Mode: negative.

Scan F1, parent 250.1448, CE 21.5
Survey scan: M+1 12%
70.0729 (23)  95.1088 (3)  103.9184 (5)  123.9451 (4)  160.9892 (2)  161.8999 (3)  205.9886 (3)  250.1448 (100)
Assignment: Reads as inorganic or metal-containing ion. A better scan would help confirm this. Eluted at 6.1 min.

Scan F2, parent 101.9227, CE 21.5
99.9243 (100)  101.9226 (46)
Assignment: Reads as inorganic or metal-containing ion. A better scan would help confirm this. The spectrum may be mixed. Eluted at 6.1 min.

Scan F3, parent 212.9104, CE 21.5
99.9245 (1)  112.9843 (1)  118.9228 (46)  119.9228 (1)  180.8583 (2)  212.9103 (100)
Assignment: Reads as inorganic or metal-containing ion. Eluted at 6.1 min.

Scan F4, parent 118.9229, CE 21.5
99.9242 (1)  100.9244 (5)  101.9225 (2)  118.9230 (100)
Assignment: Reads as inorganic or metal-containing ion. Eluted at 6.1 min.

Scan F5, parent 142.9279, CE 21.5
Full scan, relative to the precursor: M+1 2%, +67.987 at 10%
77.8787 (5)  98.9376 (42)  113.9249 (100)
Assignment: Reads as inorganic or metal-containing ion. A better scan would help confirm this. Eluted at 6.1 min.

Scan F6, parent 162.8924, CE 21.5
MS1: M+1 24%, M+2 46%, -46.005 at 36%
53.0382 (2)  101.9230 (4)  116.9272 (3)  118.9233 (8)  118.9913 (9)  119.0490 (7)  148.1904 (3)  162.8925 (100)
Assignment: Reads as inorganic or metal-containing ion. A better scan would help confirm this. Eluted at 6.1 min.

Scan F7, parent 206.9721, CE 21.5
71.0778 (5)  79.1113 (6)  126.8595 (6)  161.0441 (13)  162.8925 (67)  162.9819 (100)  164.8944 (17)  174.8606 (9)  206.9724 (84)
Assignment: Reads as inorganic or metal-containing ion. The spectrum may be mixed. Eluted at 6.1 min.

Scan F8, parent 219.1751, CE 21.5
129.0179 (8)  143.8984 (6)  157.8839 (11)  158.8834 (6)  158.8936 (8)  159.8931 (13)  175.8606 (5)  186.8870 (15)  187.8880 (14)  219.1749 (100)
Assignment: Reads as inorganic or metal-containing ion. The spectrum may be mixed. Eluted at 6.1 min.

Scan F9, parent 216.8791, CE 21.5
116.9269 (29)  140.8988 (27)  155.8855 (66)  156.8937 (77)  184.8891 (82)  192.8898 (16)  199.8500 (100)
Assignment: Reads as inorganic or metal-containing ion. Eluted at 6.1 min.

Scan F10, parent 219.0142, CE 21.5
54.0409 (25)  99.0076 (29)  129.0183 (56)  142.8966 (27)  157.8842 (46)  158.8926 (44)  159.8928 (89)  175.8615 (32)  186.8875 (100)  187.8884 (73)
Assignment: Reads as inorganic or metal-containing ion. The spectrum may be mixed. Eluted at 6.1 min.

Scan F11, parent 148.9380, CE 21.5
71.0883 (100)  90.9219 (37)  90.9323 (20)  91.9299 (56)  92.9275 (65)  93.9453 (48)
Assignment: Reads as inorganic or metal-containing ion. The spectrum may be mixed. Eluted at 6.1 min.

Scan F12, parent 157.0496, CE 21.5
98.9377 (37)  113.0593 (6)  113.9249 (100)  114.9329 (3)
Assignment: Reads as inorganic or metal-containing ion. The spectrum may be mixed. Eluted at 6.1 min.

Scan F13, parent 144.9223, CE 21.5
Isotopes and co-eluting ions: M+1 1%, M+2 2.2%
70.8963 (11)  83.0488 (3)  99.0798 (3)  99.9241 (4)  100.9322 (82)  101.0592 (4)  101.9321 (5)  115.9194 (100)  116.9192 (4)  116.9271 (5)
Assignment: Reads as inorganic or metal-containing ion. Eluted at 6.1 min.

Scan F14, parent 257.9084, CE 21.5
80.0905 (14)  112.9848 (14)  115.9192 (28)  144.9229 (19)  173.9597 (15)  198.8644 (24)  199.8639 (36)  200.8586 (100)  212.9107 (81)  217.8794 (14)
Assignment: Reads as inorganic or metal-containing ion. Eluted at 6.1 min.

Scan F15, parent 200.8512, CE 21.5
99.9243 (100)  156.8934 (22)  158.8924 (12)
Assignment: Reads as inorganic or metal-containing ion. A better scan would help confirm this. The spectrum may be mixed. Eluted at 6.1 min.

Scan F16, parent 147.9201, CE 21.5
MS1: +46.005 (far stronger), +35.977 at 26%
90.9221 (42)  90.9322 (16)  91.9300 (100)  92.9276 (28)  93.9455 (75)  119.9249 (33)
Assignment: Reads as inorganic or metal-containing ion. Eluted at 6.1 min.

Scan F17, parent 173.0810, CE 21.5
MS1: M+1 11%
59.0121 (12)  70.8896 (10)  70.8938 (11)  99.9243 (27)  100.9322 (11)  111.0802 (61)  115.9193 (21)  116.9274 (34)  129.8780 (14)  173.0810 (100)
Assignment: Reads as inorganic or metal-containing ion. A better scan would help confirm this. Eluted at 6.1 min.

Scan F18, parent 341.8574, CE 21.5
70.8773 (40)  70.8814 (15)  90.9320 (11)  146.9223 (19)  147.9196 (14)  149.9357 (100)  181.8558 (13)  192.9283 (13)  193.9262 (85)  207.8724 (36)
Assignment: Reads as inorganic or metal-containing ion. Eluted at 6.1 min.

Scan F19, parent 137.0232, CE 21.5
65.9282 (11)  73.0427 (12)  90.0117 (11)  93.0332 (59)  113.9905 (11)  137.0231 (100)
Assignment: Reads as inorganic or metal-containing ion. A better scan would help confirm this. The spectrum may be mixed. Eluted at 6.1 min.

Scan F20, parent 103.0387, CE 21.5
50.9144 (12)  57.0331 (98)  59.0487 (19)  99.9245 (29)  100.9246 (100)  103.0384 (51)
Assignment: Mass differences fit CH2O2 to 57.0331. The spectrum may be mixed. Eluted at 6.1 min.

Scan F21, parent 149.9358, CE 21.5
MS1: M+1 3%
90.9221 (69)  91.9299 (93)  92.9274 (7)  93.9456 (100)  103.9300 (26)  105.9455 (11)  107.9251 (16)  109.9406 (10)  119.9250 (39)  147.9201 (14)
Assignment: Reads as inorganic or metal-containing ion. Eluted at 6.1 min.

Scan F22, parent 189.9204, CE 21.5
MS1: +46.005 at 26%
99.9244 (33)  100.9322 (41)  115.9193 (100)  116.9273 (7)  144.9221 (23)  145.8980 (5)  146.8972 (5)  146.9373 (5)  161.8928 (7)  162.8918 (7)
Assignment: Reads as inorganic or metal-containing ion. Eluted at 6.1 min.

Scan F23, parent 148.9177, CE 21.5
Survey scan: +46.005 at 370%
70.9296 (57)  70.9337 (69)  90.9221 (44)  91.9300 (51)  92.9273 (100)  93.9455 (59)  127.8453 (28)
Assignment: Reads as inorganic or metal-containing ion. Eluted at 6.2 min.

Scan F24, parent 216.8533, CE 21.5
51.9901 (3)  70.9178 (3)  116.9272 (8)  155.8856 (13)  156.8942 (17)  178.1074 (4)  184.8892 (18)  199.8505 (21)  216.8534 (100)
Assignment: Reads as inorganic or metal-containing ion. Eluted at 6.2 min.

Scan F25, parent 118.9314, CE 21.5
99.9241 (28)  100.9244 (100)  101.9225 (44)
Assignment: Reads as inorganic or metal-containing ion. The spectrum may be mixed. Eluted at 6.2 min.

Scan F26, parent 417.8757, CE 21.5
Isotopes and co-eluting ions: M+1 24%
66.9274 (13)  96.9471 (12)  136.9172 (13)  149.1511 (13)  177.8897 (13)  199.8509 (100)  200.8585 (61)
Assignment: Reads as inorganic or metal-containing ion. Eluted at 6.2 min.

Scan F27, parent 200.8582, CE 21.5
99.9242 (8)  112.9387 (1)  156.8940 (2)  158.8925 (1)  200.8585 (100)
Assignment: Reads as inorganic or metal-containing ion. Eluted at 6.2 min.

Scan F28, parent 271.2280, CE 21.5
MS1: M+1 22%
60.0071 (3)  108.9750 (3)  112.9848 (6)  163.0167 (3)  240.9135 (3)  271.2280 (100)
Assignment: Tentative composition C16H31O3-. Eluted at 6.2 min.

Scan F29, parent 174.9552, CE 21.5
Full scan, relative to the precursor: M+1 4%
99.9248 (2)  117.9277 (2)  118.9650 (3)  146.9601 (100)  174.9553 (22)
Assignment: Reads as inorganic or metal-containing ion. Eluted at 6.2 min.

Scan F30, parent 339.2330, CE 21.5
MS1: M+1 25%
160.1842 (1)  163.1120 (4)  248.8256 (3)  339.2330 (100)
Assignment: The ion is C23H31O2-. A better scan would help confirm this. Eluted at 6.2 min.

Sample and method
Species: Solanum lycopersicum
MS platform: Thermo Q Exactive Plus Orbitrap
Sample metadata: extract: isopropanol/chloroform/methanol lipid extraction; treatment: hypoxia (48 h waterlogging); method: C30 reversed phase, negative mode; strain: Moneymaker; material: roots; chromatography: Reversed phase; Thermo Accucore C30 (150 x 2.1mm,2.6um)
Project: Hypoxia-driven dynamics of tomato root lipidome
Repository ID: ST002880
